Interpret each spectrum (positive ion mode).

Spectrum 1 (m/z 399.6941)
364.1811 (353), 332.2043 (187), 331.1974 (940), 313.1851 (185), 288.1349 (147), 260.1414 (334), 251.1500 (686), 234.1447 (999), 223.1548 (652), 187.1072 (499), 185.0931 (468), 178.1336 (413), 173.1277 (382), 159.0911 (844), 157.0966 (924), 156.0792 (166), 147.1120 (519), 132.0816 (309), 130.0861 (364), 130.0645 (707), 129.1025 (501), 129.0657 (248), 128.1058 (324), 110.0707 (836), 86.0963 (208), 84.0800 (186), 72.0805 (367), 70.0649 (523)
Small ions: 159.0911 C10H11N2+, 156.0792 C11H10N+, 147.1120 C6H15N2O2+, 130.0861 C6H12NO2+, 130.0645 C9H8N+, 129.1025 C6H13N2O+, 86.0963 C5H12N+, 84.0800 C5H10N+, 72.0805 C4H10N+, 70.0649 C4H8N+. No formula scored well. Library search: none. Retention time: 2.8 min.

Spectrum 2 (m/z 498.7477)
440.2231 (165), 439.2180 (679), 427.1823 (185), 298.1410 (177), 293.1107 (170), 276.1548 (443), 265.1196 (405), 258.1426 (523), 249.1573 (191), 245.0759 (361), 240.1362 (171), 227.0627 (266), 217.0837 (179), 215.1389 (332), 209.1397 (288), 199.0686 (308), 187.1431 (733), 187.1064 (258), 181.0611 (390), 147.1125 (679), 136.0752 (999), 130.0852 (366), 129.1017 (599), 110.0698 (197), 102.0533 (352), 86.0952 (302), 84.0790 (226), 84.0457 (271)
Small ions: 86.0952 C5H12N+. No formula scored well. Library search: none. Retention time: 2.9 min.

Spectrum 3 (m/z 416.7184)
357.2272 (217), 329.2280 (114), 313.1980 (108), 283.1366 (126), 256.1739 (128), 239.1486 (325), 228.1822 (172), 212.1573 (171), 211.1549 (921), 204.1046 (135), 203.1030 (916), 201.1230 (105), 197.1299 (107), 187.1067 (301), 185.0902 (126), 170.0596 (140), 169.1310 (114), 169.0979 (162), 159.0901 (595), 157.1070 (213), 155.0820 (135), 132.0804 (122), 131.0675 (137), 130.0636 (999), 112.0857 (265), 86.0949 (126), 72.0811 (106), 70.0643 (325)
Small ions: 159.0901 C10H11N2+, 157.1070 C6H13N4O+, 132.0804 C9H10N+, 130.0636 C9H8N+, 112.0857 C5H10N3+, 72.0811 C4H10N+, 70.0643 C4H8N+. No formula scored well. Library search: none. Retention time: 2.9 min.

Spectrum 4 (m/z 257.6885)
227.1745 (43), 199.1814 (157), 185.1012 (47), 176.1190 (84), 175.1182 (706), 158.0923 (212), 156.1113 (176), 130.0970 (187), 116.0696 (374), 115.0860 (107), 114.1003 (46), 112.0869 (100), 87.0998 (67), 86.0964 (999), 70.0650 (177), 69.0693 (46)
No formula scored well. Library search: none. Retention time: 3.0 min.

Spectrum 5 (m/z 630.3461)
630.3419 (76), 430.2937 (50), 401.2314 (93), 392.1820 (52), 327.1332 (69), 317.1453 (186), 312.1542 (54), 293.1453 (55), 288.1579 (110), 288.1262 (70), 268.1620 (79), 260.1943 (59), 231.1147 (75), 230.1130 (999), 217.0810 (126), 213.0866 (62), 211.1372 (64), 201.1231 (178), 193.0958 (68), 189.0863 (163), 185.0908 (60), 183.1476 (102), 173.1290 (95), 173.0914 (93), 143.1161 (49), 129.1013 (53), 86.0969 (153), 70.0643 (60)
Likely formula C27H47N7O10 ([M+H]+, ion C27H48N7O10+). Class: Polypeptides. Retention time: 3.1 min.
Peak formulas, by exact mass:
- 630.3419: C27H48N7O10+ precursor
- 317.1453: C12H21N4O6+
- 293.1453: C10H21N4O6+
- 288.1579: C17H22NO3+
- 201.1231: C9H17N2O3+
- 193.0958: C10H13N2O2+
- 185.0908: C8H13N2O3+
- 183.1476: C10H19N2O+
- 173.0914: C7H13N2O3+
- 129.1013: C6H13N2O+
- 86.0969: C5H12N+
- 70.0643: C4H8N+

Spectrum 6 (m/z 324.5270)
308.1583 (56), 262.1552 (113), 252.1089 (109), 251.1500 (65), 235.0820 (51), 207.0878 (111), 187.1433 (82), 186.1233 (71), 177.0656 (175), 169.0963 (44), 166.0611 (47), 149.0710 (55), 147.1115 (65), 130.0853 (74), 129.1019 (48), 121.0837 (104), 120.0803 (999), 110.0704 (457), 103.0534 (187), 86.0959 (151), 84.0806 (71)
Small ions: 120.0803 C8H10N+, 110.0704 C5H8N3+, 103.0534 C8H7+, 86.0959 C5H12N+, 84.0806 C5H10N+. No formula scored well. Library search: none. Retention time: 3.2 min.

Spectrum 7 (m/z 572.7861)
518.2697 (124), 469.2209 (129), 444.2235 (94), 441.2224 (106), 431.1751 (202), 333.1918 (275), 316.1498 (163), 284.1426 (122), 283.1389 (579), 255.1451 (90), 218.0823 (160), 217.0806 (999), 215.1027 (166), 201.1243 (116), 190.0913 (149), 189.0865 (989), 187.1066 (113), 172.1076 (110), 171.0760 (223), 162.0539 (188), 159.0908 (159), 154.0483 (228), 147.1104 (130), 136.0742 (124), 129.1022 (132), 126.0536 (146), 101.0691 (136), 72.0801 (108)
Small ions: 159.0908 C10H11N2+, 129.1022 C6H13N2O+, 72.0801 C4H10N+. No formula scored well. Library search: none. Retention time: 3.3 min.

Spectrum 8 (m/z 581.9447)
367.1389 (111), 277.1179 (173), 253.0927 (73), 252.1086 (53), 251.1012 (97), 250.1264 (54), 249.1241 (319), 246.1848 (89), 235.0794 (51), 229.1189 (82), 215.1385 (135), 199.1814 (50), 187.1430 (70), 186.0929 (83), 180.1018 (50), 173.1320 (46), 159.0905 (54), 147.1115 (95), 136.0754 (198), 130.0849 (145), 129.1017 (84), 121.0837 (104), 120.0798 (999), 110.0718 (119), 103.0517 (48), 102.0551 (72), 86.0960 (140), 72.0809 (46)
Small ions: 159.0905 C10H11N2+, 147.1115 C6H15N2O2+, 136.0754 C8H10NO+, 120.0798 C8H10N+, 102.0551 C4H8NO2+, 86.0960 C5H12N+. No formula scored well. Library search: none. Retention time: 3.5 min.

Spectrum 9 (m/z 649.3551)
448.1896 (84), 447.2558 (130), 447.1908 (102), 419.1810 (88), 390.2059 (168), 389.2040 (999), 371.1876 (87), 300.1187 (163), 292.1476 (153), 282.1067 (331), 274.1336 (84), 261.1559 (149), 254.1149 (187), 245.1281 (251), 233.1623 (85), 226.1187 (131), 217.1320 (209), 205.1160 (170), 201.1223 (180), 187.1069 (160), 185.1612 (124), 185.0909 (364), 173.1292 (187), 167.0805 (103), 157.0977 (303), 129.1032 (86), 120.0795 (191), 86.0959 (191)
Small ions: 120.0795 C8H10N+, 86.0959 C5H12N+. No formula scored well. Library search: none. Retention time: 3.5 min.

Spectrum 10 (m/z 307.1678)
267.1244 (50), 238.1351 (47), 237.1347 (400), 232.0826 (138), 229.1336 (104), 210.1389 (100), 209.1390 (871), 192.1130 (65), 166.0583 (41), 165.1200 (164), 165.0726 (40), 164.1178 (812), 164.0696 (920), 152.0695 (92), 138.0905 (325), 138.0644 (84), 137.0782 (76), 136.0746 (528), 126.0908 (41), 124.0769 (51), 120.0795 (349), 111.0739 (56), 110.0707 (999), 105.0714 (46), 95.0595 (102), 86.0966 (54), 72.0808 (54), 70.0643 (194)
Small ions: 120.0795 C8H10N+, 95.0595 C5H7N2+, 86.0966 C5H12N+, 72.0808 C4H10N+, 70.0643 C4H8N+. No formula scored well. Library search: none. Retention time: 3.5 min.

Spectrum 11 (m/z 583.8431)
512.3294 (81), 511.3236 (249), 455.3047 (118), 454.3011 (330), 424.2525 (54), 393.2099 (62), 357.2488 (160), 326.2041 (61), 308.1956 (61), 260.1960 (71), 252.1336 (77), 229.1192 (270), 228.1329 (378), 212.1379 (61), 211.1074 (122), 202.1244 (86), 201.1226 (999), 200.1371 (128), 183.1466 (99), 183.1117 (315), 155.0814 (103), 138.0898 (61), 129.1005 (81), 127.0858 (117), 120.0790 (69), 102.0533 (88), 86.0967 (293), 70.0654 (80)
Small ions: 86.0967 C5H12N+, 70.0654 C4H8N+. No formula scored well. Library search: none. Retention time: 3.5 min.

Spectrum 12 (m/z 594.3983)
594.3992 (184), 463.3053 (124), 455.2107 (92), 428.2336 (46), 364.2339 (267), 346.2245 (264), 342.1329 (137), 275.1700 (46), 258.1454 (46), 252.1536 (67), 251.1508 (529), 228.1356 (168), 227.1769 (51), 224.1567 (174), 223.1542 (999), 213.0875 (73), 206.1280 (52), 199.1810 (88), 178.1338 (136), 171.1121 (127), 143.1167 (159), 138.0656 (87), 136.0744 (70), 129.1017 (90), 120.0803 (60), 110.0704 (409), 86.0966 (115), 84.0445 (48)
Likely formula C29H51N7O6 ([M+H]+, ion C29H52N7O6+). Retention time: 3.6 min.
Peak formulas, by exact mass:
- 594.3992: C29H52N7O6+ precursor
- 346.2245: C20H30N2O3+•
- 275.1700: C11H23N4O4+
- 258.1454: C12H16N7+
- 251.1508: C14H21NO3+•
- 213.0875: C10H9N6+
- 206.1280: C11H16N3O+
- 178.1338: C10H16N3+
- 171.1121: C8H15N2O2+
- 143.1167: C7H15N2O+
- 138.0656: C6H8N3O+
- 136.0744: C8H10NO+
- 129.1017: C6H13N2O+
- 120.0803: C8H10N+
- 110.0704: C5H8N3+
- 86.0966: C5H12N+
- 84.0445: C4H6NO+

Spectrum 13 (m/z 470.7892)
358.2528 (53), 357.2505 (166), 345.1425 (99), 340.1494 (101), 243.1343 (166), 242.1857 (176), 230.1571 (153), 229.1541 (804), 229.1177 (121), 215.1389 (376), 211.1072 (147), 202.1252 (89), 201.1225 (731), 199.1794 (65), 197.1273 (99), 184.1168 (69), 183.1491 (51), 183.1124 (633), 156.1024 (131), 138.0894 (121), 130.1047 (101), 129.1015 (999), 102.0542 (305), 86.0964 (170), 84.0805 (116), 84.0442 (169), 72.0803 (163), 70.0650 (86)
Small ions: 102.0542 C4H8NO2+, 86.0964 C5H12N+, 84.0805 C5H10N+, 84.0442 C4H6NO+, 72.0803 C4H10N+, 70.0650 C4H8N+. No formula scored well. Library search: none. Retention time: 3.7 min.

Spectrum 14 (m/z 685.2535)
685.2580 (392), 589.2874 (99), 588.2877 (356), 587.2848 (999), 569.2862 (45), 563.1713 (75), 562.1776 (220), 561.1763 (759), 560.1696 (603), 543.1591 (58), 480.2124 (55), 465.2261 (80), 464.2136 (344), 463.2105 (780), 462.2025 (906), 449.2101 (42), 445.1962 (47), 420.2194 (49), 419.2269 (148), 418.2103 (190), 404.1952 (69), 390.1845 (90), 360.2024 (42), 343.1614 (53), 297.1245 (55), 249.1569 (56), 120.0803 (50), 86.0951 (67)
Likely formula C33H40N4O10S ([M+H]+, ion C33H41N4O10S+). Class: Tetrapyrroles and derivatives. Retention time: 3.7 min.
Peak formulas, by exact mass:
- 685.2580: C33H41N4O10S+ precursor
- 587.2848: C33H39N4O6+ (loss of H2O4S)
- 569.2862: C31H41N2O8+ (loss of C2N2O2S)
- 543.1591: C30H27N2O6S+ (loss of C3H14N2O4)
- 120.0803: C8H10N+
- 86.0951: C5H12N+

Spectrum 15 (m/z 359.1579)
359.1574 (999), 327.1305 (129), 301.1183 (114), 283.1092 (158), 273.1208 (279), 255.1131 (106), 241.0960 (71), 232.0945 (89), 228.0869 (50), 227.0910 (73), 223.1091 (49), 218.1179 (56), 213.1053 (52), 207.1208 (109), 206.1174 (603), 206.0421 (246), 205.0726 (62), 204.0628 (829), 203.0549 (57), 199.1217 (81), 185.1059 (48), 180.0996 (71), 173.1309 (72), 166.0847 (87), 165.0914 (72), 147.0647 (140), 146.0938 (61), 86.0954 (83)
Losses from the precursor: CH4O to 327.1305. Small ions: 86.0954 C5H12N+. No formula scored well. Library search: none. Retention time: 3.8 min.

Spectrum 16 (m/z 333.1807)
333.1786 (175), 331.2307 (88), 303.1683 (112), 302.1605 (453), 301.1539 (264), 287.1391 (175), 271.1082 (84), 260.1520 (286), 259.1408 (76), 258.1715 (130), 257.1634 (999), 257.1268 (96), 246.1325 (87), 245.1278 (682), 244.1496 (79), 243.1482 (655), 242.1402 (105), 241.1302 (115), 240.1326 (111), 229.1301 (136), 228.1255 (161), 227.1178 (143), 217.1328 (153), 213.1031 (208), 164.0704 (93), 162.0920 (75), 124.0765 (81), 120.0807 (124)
Likely formula C18H24N2O4 ([M+H]+, ion C18H25N2O4+). Retention time: 4.4 min.
Peak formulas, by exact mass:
- 333.1786: C18H25N2O4+ precursor
- 303.1683: C17H23N2O3+ (loss of CH2O)
- 302.1605: C17H22N2O3+•
- 301.1539: C17H21N2O3+ (loss of CH4O)
- 287.1391: C16H19N2O3+ (loss of C2H6O)
- 271.1082: C15H15N2O3+ (loss of C3H10O)
- 260.1520: C15H20N2O2+•
- 258.1715: C16H22N2O+•
- 257.1634: C16H21N2O+ (loss of C2H4O3)
- 257.1268: C15H17N2O2+ (loss of C3H8O2)
- 245.1278: C14H17N2O2+ (loss of C4H8O2)
- 243.1482: C15H19N2O+ (loss of C3H6O3)
- 242.1402: C15H18N2O+•
- 241.1302: C12H19NO4+•
- 228.1255: C14H16N2O+•
- 227.1178: C14H15N2O+ (loss of C4H10O3)
- 217.1328: C13H17N2O+ (loss of C5H8O3)
- 164.0704: C9H10NO2+ (loss of C9H15NO2)
- 120.0807: C8H10N+

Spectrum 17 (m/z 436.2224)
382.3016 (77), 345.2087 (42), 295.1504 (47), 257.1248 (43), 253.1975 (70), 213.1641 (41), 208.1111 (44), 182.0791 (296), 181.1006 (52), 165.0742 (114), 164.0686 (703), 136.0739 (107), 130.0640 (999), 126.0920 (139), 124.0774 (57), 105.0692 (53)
Small ions: 130.0640 C9H8N+, 105.0692 C8H9+. No formula scored well. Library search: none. Retention time: 4.5 min.

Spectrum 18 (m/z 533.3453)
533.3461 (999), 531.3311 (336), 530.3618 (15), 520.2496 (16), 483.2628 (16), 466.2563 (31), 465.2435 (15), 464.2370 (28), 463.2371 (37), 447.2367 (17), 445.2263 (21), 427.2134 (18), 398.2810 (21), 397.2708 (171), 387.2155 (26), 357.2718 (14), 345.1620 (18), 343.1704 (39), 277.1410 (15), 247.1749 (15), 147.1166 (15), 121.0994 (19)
Ion formula probably C29H50NaO7+. A better scan would help confirm this. Retention time: 5.3 min.

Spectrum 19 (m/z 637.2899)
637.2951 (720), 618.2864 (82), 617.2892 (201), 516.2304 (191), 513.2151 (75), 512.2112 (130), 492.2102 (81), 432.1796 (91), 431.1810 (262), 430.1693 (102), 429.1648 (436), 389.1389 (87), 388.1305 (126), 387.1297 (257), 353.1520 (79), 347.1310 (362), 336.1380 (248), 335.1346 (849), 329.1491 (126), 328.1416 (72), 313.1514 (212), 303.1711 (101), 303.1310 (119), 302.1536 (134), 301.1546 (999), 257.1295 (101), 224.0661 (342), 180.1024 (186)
Tentative formulas, best first: C30H45N4O9S+ (score 0.12, explains 95%). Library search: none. Retention time: 5.4 min.

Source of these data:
Source: Acinonyx jubatus
Instrument: maXis
Preparation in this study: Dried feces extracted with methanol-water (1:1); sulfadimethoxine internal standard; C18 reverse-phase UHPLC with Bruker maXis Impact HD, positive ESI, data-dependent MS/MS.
Time: Day 7
Material: feces
Method: C18 positive ESI maXis
Treatment: diet change to new meat diet
Health: healthy
Dataset: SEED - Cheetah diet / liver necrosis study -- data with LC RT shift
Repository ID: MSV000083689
